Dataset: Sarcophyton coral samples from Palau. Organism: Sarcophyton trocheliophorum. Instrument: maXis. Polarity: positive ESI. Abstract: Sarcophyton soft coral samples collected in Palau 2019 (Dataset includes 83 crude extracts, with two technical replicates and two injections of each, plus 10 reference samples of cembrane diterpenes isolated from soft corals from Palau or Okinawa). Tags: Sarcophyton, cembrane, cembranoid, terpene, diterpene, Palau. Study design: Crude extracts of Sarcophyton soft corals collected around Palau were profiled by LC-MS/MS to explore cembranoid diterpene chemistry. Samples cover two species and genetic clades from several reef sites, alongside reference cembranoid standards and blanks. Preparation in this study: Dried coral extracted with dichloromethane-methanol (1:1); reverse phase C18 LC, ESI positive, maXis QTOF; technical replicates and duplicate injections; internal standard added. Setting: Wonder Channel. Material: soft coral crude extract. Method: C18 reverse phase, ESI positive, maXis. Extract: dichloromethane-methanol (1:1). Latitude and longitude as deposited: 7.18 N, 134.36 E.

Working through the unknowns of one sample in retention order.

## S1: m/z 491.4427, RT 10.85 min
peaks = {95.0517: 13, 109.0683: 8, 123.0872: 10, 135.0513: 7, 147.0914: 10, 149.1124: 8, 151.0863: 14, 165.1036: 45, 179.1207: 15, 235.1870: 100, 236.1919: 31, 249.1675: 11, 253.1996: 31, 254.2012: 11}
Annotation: Fragments with one fitting formula: 151.0863 C8H11N2O+.

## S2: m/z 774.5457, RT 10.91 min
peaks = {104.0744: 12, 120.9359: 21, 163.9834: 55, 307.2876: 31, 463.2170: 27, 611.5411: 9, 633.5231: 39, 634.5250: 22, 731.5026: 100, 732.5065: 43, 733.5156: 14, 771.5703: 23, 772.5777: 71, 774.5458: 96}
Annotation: Ion formula probably C45H77NO7P+. This scan alone may not settle the call. Confidence 0.62.
Peak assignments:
611.5411: C41H71O3+
633.5231: C43H69O3+
731.5026: C43H72O7P+
733.5156: C43H74O7P+
774.5458: precursor

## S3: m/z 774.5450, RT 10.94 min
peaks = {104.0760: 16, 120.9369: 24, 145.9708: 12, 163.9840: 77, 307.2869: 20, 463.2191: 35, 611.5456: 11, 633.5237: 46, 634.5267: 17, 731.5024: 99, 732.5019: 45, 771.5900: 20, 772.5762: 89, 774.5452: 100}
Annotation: Ion formula probably C45H77NO7P+. This scan alone may not settle the call.

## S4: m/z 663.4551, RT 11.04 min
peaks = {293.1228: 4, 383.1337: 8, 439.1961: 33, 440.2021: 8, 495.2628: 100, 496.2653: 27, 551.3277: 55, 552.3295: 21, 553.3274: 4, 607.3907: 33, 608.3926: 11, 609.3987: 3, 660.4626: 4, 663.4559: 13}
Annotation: Ion formula C42H64O4P+; adduct and structure open. This scan alone may not settle the call.

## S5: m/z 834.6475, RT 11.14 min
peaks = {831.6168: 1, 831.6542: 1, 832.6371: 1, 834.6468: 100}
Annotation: Ion formula probably C47H89NNaO9+. This ion alone may not settle the call.

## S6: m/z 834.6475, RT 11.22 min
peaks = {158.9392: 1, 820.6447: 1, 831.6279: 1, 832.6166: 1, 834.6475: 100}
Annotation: Ion formula probably C47H89NNaO9+. This ion alone may not settle the call.

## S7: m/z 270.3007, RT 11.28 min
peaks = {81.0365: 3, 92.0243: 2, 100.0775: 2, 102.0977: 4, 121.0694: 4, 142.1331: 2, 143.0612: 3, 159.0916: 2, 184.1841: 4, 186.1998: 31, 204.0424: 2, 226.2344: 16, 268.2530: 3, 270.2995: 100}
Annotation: No confident match or formula.

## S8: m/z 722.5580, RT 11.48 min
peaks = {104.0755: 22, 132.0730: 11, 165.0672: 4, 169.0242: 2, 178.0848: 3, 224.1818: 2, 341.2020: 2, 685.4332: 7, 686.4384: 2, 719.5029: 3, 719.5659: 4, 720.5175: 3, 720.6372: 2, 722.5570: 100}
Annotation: Fragments with one fitting formula: 169.0242 C6H5N2O4+.

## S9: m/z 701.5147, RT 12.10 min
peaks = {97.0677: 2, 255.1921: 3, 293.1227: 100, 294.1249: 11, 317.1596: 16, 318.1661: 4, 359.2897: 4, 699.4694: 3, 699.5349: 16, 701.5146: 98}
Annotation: Formula candidates: C38H73N2O7S+, score 0.18.

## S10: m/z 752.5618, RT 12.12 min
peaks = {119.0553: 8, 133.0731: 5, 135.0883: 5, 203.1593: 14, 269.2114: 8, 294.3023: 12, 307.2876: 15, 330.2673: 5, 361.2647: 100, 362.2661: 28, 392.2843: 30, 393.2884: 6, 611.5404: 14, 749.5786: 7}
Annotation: A weak lead: PE O-38:5, C43H78NO7P, [M+H]+. This scan alone may not settle the call. Confidence 0.66.
Peak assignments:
269.2114: C16H29O3+
611.5404: C41H71O3+

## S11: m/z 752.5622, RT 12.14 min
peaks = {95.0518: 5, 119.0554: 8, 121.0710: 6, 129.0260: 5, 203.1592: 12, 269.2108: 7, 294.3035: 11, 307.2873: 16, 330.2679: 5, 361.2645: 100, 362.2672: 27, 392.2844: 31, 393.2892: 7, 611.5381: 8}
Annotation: A weak lead: PE O-38:5, C43H78NO7P, [M+H]+. This scan alone may not settle the call. Confidence 0.68.
Peak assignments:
269.2108: C16H29O3+
611.5381: C41H71O3+

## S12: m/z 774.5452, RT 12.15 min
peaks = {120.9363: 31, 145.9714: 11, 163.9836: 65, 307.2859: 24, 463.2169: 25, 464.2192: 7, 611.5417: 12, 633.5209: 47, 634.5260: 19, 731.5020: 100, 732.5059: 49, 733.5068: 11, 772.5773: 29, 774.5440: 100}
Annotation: Ion formula probably C43H78NNaO7P+. This ion alone may not settle the call.

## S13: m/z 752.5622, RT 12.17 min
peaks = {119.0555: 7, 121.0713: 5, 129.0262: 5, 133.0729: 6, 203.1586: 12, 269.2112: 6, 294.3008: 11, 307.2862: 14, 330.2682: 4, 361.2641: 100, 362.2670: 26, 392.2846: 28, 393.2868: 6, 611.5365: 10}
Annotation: Ion formula C43H79NO7P+; adduct and structure open. This scan alone may not settle the call.

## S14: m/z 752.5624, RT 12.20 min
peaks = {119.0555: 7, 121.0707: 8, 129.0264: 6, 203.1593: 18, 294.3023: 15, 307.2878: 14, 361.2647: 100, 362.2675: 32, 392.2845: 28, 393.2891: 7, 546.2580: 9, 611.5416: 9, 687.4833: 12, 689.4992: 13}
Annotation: A weak lead: PE O-38:5, C43H78NO7P, [M+H]+. This scan alone may not settle the call. Confidence 0.66.
Peak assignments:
611.5416: C41H71O3+

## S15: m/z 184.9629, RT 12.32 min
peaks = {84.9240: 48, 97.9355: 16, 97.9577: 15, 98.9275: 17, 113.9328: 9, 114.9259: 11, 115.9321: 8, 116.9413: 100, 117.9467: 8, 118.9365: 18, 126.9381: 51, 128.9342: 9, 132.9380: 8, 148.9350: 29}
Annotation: Reads as inorganic or metal-containing ion. Confidence 0.80.

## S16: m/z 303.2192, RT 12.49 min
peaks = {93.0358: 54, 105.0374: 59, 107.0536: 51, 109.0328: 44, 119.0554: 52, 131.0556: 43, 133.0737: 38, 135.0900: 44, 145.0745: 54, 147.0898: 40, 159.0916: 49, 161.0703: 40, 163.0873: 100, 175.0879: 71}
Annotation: No confident match or formula.
